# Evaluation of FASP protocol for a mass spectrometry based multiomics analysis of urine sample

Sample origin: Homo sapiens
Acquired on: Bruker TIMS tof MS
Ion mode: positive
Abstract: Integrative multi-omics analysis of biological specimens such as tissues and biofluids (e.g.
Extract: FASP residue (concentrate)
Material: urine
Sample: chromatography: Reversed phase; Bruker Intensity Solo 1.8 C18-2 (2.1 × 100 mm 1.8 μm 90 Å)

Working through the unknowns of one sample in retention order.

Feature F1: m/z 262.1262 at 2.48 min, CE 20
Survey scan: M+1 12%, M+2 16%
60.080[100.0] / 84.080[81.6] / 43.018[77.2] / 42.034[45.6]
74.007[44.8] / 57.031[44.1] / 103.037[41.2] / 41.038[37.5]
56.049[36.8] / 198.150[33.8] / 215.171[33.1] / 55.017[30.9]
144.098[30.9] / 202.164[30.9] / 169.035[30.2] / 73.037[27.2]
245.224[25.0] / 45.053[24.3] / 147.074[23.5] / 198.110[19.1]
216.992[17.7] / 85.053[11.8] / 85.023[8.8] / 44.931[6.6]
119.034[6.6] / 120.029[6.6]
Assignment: Ion formula probably C11H20NO6+.

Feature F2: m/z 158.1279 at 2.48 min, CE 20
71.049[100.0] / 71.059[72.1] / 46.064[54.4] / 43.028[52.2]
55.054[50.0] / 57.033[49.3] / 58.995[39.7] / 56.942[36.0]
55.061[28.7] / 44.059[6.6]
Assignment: C7H16N3O+; most likely C7H15N3O as [M+H]+. No structure assigned. This scan alone may not settle the call. The spectrum may be mixed.

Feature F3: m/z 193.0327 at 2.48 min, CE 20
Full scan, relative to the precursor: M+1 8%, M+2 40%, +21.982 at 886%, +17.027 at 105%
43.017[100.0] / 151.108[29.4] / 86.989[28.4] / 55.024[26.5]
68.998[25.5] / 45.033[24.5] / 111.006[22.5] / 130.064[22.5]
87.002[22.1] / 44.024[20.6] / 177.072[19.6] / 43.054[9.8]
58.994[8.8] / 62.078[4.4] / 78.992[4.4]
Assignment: C6H9O7+; most likely C6H8O7 as [M+H]+. No structure assigned.

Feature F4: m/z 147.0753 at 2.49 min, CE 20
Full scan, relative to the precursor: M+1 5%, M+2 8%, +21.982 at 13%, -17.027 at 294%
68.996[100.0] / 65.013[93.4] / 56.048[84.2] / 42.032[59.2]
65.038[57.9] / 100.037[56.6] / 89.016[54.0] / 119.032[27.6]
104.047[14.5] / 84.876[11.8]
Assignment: Ion formula probably C5H11N2O3+. This scan alone may not settle the call.

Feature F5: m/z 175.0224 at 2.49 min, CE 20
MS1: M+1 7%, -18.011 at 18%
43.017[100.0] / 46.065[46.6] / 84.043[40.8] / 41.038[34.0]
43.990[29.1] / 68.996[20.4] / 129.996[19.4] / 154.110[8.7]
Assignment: Ion formula probably C6H7O6+. This ion alone may not settle the call.

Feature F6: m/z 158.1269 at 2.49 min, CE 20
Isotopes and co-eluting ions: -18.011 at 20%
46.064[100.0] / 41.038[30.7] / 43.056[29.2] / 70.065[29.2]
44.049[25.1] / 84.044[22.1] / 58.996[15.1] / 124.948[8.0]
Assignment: C7H16N3O+; most likely C7H15N3O as [M+H]+. No structure assigned. This scan alone may not settle the call.

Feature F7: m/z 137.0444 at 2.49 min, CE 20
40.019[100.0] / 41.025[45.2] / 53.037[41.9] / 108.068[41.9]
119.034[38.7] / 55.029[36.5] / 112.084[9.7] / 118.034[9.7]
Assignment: Mass differences fit H2O to 119.034. C5H5N4O+; most likely C5H4N4O as [M+H]+. No structure assigned.
Ranked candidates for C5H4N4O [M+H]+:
Allopurinol, Oc1ncnc2n[nH]cc12: 0.45
9-hydroxypurine, On1cnc2cncnc21: 0.05
2-Hydroxypurine, O=c1ncc2[nH]cnc2[nH]1: 0.03
other: 0.47

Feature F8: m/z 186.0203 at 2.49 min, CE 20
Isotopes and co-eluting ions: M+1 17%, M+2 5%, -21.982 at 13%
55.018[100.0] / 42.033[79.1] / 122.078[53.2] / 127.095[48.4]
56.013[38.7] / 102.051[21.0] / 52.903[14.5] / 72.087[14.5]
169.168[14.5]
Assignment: Ion formula probably C7H8NO3S+. May be an in-source fragment.

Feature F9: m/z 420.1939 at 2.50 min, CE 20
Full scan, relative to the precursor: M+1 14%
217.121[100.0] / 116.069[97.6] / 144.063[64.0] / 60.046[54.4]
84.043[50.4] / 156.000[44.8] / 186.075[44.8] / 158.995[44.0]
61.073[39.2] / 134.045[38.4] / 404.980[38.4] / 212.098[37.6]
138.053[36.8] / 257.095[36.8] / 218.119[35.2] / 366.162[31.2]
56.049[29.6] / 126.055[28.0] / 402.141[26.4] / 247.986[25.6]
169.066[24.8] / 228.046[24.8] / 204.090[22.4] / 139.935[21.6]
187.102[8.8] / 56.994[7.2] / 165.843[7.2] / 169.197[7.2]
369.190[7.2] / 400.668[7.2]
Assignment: Ion formula probably C17H30N3O9+.

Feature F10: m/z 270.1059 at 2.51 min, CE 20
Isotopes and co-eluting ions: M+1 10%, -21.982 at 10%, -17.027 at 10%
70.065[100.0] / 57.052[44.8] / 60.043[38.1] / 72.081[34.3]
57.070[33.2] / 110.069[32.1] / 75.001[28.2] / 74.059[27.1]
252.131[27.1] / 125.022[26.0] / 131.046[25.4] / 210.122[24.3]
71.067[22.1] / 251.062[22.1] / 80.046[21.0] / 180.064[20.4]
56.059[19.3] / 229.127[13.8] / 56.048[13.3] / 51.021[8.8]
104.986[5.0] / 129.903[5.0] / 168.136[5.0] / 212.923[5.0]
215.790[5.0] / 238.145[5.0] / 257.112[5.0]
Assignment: By mass alone: 74.059 C3H8NO+, 72.081 C4H10N+, 57.070 C4H9+.

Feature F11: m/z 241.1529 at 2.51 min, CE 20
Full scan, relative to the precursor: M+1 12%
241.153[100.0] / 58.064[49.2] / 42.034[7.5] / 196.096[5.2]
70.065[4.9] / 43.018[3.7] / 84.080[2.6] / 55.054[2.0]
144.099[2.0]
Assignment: Mass differences fit C2H7N to 196.096. Ion formula probably C12H21N2O3+.

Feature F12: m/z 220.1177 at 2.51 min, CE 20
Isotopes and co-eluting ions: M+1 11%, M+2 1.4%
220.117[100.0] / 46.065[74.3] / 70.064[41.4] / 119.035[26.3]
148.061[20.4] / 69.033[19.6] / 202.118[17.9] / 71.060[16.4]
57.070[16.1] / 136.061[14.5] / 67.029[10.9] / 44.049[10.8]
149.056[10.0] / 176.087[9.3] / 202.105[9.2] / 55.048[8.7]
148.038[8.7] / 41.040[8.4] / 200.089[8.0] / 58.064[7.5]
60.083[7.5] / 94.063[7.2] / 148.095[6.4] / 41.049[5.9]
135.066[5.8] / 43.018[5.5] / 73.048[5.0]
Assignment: By mass alone: 148.061 C6H6N5+, 119.035 C5H3N4+, 71.060 C3H7N2+, 70.064 C4H8N+, 69.033 C4H5O+, 67.029 C3H3N2+, 57.070 C4H9+, 46.065 C2H8N+. Commonly read as 70.064 (proline immonium), though other structures fit. Ranked ion formulas (unconfirmed): C10H14N5O+ (score 0.77, explains 60%).

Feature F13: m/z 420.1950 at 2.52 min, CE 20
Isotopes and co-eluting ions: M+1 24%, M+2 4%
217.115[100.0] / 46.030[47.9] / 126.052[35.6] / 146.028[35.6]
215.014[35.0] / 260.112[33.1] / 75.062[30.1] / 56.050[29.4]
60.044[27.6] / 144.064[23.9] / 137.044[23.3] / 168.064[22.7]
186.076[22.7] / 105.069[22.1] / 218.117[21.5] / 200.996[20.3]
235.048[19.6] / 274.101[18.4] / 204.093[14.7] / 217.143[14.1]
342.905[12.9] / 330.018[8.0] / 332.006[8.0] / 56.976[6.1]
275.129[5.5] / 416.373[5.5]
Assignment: By mass alone: 168.064 C8H10NO3+, 144.064 C6H10NO3+, 105.069 C8H9+, 60.044 C2H6NO+, 56.050 C3H6N+.

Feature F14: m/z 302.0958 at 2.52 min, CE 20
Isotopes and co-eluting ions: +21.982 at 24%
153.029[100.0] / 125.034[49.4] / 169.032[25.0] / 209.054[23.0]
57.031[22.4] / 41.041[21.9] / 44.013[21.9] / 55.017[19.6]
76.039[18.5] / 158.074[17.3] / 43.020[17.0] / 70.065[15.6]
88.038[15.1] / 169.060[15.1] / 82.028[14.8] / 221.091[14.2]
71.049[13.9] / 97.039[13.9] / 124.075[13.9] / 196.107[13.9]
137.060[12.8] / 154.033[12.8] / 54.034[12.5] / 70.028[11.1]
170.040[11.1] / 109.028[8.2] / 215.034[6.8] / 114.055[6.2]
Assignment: C11H16N3O7+; most likely C11H15N3O7 as [M+H]+. No structure assigned.
Ranked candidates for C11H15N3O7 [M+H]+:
5-Carbamoylmethyl uridine, NC(=O)Cc1cn(C2OC(CO)C(O)C2O)c(=O)[nH]c1=O: 0.38
O=CNCc1cn(C2OC(CO)C(O)C2O)c(=O)[nH]c1=O: 0.10
other: 0.52

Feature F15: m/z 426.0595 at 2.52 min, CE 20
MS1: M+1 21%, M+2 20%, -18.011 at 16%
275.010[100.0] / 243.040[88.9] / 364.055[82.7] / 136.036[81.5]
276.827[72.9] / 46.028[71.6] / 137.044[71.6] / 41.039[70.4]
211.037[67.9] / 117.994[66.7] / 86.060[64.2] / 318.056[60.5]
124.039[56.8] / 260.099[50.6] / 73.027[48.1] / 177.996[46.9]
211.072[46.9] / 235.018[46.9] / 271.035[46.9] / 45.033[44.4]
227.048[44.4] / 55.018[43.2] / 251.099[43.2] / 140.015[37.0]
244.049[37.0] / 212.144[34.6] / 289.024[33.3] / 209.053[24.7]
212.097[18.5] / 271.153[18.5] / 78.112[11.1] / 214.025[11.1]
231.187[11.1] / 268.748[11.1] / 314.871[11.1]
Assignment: By mass alone: 137.044 C5H5N4O+, 86.060 C4H8NO+, 73.027 C3H5O2+, 55.018 C3H3O+, 45.033 C2H5O+, 41.039 C3H5+.

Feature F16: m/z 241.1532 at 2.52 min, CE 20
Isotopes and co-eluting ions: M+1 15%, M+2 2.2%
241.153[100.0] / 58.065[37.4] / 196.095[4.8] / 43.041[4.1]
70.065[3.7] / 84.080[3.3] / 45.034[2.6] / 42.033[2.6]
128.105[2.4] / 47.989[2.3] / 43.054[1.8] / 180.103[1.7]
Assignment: The ion is C12H21N2O3+.
Ranked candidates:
N,N-dimethyl-prolyl-proline, C[N+]1(C)CCCC1C(=O)N1CCCC1C(=O)O as [M]+: 0.30
CN(C)CC1(C(=O)N2CCCC2C(=O)O)CC1 as [M+H]+ (in silico): 0.03
CN(C)CCC=CC(=O)N1CCCC1C(=O)O as [M+H]+ (in silico): 0.03
other: 0.64
